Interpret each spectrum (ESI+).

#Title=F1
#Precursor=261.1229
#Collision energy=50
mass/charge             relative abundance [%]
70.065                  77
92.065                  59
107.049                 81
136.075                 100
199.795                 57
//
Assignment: Tentatively cyclo(tyrosyl-prolyl), O=C1NC(Cc2ccc(O)cc2)C(=O)N2CCCC12 or a related isomer (C14H16N2O3, [M+H]+). Likely class: Carboxylic acids and derivatives. (p = 0.58). tR 19.2 min.
Fragment ions: 70.065 = C4H8N+; 107.049 = C7H7O+; 136.075 = C8H10NO+
Chance of each structure for C14H16N2O3 [M+H]+: cyclo(tyrosyl-prolyl), O=C1NC(Cc2ccc(O)cc2)C(=O)N2CCCC12 (0.58); not listed (0.42)

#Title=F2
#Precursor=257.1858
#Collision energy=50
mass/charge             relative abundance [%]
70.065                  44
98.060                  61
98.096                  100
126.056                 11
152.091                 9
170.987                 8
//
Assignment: Best ion formula, uncertain: C13H25N2O3+. (p = 0.83) The spectrum may be mixed. tR 19.2 min.
Fragment ions: 70.065 = C4H8N+; 98.060 = C5H8NO+; 98.096 = C6H12N+; 126.056 = C6H8NO2+

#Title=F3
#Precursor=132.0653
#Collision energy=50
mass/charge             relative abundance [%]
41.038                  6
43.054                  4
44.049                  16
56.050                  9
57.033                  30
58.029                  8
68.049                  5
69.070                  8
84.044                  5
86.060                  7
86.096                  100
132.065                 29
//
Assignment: Composition C5H10NO3+; not identified further. Much of the strong signal is not assigned to this ion. The spectrum may be mixed. tR 19.2 min.

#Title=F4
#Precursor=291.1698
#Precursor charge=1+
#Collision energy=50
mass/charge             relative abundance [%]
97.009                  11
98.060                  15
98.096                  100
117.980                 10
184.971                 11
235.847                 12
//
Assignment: C16H23N2O3+; most likely C16H22N2O3 as [M+H]+. No structure assigned. (p = 0.85). tR 19.2 min.
Fragment ions: 98.060 = C5H8NO+; 98.096 = C6H12N+
Chance of each structure for C16H22N2O3 [M+H]+: ethyl piperidinoacetylaminobenzoate, CCOC(=O)c1ccc(NC(=O)CN2CCCCC2)cc1 (0.49); not listed (0.51)

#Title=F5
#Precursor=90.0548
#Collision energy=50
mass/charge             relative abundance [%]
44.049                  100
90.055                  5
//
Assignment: [M+H]+ of C3H7NO2; best candidate, uncertain: Alanine, CC(N)C(=O)O. (p = 0.51). tR 19.2 min.
Fragment ions: 44.049 = C2H6N+ (loss of CH2O2); 90.055 = precursor
Chance of each structure for C3H7NO2 [M+H]+: Alanine, CC(N)C(=O)O (0.51); Sarcosine, CNCC(=O)O (0.13); not listed (0.36)

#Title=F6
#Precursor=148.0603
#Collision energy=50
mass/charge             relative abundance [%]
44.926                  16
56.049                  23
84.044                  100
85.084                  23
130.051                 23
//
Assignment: Tentatively glutamic acid, NC(CCC(=O)O)C(=O)O or a related isomer (C5H9NO4, [M+H]+). (p = 0.53) The spectrum may be mixed. tR 19.2 min.
Fragment ions: 56.049 = C3H6N+ (loss of C2H4O4); 84.044 = C4H6NO+ (loss of CH2O2 + H2O); 130.051 = C5H8NO3+ (loss of H2O)
Chance of each structure for C5H9NO4 [M+H]+: glutamic acid, NC(CCC(=O)O)C(=O)O (0.48); 4-Hydroxyglutamate semialdehyde, NC(CC(O)C=O)C(=O)O (0.07); 4-amino-4-(dioxiran-3-yl)butanoic acid, NC(CCC(=O)O)C1OO1 (0.05); not listed (0.40)

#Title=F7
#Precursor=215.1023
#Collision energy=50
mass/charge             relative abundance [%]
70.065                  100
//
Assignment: C9H15N2O4+; most likely C9H14N2O4 as [M+H]+. No structure assigned. (p = 0.88) The spectrum may be mixed. tR 19.2 min.
Fragment ions: 70.065 = C4H8N+

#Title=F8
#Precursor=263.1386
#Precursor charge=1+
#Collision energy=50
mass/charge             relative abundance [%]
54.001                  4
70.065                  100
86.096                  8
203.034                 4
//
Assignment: Best ion formula, uncertain: C14H19N2O3+. (p = 0.58). tR 19.2 min.
Fragment ions: 70.065 = C4H8N+; 86.096 = C5H12N+

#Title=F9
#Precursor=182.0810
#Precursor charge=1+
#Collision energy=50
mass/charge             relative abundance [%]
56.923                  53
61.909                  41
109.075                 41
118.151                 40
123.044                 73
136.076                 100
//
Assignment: C9H12NO3+; most likely C9H11NO3 as [M+H]+. No structure assigned. Much of the strong signal is not assigned to this ion. tR 19.2 min.

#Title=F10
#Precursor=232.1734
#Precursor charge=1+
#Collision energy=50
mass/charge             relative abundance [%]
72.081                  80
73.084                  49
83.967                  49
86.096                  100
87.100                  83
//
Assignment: Composition C11H23N2O3+; not identified further. What was isolated is the M+1 isotope of that ion. tR 19.2 min.

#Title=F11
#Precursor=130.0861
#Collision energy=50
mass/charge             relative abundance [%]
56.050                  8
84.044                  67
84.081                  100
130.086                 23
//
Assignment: [M+H]+ of C6H11NO2; best candidate, uncertain: Pipecolic acid, O=C(O)C1CCCCN1. (p = 0.70) The spectrum may be mixed. tR 19.2 min.
Fragment ions: 56.050 = C3H6N+ (loss of C3H6O2); 84.044 = C4H6NO+ (loss of C2H6O); 84.081 = C5H10N+ (loss of CH2O2); 130.086 = precursor
Chance of each structure for C6H11NO2 [M+H]+: Pipecolic acid, O=C(O)C1CCCCN1 (0.70); not listed (0.30)

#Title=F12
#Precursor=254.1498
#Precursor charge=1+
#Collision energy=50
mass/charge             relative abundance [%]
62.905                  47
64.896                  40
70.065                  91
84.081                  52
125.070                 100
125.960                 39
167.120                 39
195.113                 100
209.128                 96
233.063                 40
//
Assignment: Composition C12H20N3O3+; not identified further. This scan alone may not settle the call. (p = 0.90). tR 19.2 min.
Fragment ions: 70.065 = C4H8N+; 84.081 = C5H10N+; 125.070 = C6H9N2O+; 195.113 = C10H15N2O2+ (loss of C2H5NO); 209.128 = C11H17N2O2+ (loss of CH3NO)

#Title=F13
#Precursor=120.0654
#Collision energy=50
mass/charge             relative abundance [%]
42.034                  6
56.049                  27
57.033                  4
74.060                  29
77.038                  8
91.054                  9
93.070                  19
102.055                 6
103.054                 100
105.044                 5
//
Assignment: Composition C4H10NO3+; not identified further. tR 19.2 min.

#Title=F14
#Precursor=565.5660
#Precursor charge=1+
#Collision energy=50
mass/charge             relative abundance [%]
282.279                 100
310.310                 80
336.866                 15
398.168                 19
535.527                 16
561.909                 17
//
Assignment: Best ion formula, uncertain: C36H73N2O2+. (p = 0.86). tR 19.2 min.
Fragment ions: 282.279 = C18H36NO+; 310.310 = C20H40NO+
Chance of each structure for C36H72N2O2 [M+H]+: N-[2-(hexadecanoylamino)ethyl]octadecanamide, CCCCCCCCCCCCCCCCCC(=O)NCCNC(=O)CCCCCCCCCCCCCCC (0.20); not listed (0.80)

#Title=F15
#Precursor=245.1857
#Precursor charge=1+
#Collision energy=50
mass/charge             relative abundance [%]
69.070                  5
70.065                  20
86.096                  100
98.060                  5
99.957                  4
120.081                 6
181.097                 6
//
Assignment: Tentatively H-Leu-Ile-OH, CCC(C)C(NC(=O)C(N)CC(C)C)C(=O)O or a related isomer (C12H24N2O3, [M+H]+). Likely class: Carboxylic acids and derivatives. (p = 0.57). tR 19.2 min.
Fragment ions: 69.070 = C5H9+; 70.065 = C4H8N+; 86.096 = C5H12N+; 98.060 = C5H8NO+; 120.081 = C8H10N+

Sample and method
Acquired on: Thermo Orbitrap Exploris 240
Sample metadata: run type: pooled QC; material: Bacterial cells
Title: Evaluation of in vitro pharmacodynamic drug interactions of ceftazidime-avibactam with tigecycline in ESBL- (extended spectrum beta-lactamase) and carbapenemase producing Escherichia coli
